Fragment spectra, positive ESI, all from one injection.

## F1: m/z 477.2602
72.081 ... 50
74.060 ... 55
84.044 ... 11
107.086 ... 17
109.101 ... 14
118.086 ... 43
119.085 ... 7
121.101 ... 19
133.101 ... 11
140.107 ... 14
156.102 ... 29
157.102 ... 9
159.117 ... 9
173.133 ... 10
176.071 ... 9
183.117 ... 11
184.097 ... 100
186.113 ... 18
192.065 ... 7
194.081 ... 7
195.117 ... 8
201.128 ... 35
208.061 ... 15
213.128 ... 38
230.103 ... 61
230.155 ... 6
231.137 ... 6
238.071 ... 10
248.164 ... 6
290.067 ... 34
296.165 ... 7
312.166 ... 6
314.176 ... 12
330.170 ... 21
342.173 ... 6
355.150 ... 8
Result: Candidate ion formulas, none certain: C25H37N2O7+, score 0.80. The first would be C25H36N2O7 as [M+H]+. Under C25H37N2O7+: main product ions: 355.150 C16H23N2O7+, 330.170 C19H24NO4+, 296.165 C19H22NO2+, 248.164 C15H22NO2+, 238.071 C11H12NO5+, 231.137 C15H19O2+, 230.155 C15H20NO+, 230.103 C10H16NO5+, 213.128 C15H17O+, 208.061 C10H10NO4+, 201.128 C14H17O+, 195.117 C15H15+, 194.081 C10H12NO3+, 192.065 C10H10NO3+, 186.113 C9H16NO3+, 184.097 C9H14NO3+, 183.117 C14H15+, 176.071 C10H10NO2+, 173.133 C13H17+, 159.117 C12H15+, 157.102 C12H13+, 156.102 C8H14NO2+, 140.107 C8H14NO+, 133.101 C10H13+, 121.101 C9H13+, 119.085 C9H11+, 118.086 C5H12NO2+, 109.101 C8H13+, 107.086 C8H11+, 84.044 C4H6NO+, 74.060 C3H8NO+, 72.081 C4H10N+. It comes off at 505 s.

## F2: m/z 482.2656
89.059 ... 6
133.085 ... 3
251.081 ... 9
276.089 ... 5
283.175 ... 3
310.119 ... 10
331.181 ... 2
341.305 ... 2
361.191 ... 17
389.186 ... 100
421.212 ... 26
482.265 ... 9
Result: Candidate ion formulas, none certain: C27H36N3O5+, score 0.62. The first would be C27H35N3O5 as [M+H]+. Under C27H36N3O5+: main product ions: 421.212 C25H29N2O4+, 389.186 C24H25N2O3+, 361.191 C23H25N2O2+, 310.119 C17H16N3O3+, 251.081 C15H11N2O2+. It comes off at 505 s.

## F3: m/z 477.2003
72.081 ... 8 "C4H10N+"
74.060 ... 100 "C3H8NO+"
118.086 ... 43 "C5H12NO2+"
133.101 ... 7 "C10H13+"
156.102 ... 8 "C8H14NO2+"
184.098 ... 25 "C9H14NO3+"
186.113 ... 8 "C9H16NO3+"
201.127 ... 7 "C14H17O+"
213.128 ... 7 "C15H17O+"
230.103 ... 15 "C10H16NO5+"
290.067 ... 31 "C15H11N2NaO3+•"
360.098 ... 7
477.200 ... 21 "C25H30N2NaO6+ (precursor)"
Result: Ion C25H30N2NaO6+, likely [M+Na]+ of C25H30N2O6; structure open. Class: Diazanaphthalenes. This scan alone may not settle the call. It comes off at 506 s.
Ranked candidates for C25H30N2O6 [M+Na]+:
- Streptophenazine I, COC(=O)c1cccc2nc3c(C(O)C(CCCCC(C)(C)O)C(=O)OC)cccc3nc12 (0.09)
- Streptophenazine J, COC(=O)c1cccc2nc3c(C(O)C(CCCC(C)C(C)O)C(=O)OC)cccc3nc12 (0.08)
- not listed (0.83)

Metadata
Source: Amycolatopsis japonicum
Instrument: Orbitrap ID-X
Preparation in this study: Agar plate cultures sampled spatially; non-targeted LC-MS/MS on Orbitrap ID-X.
Setting: agar plate
Genotype: EDDS gene deletion mutant
Project: Spatial Metabolomics of Amycolatopsis japonicum and different soil strain interactions
Repository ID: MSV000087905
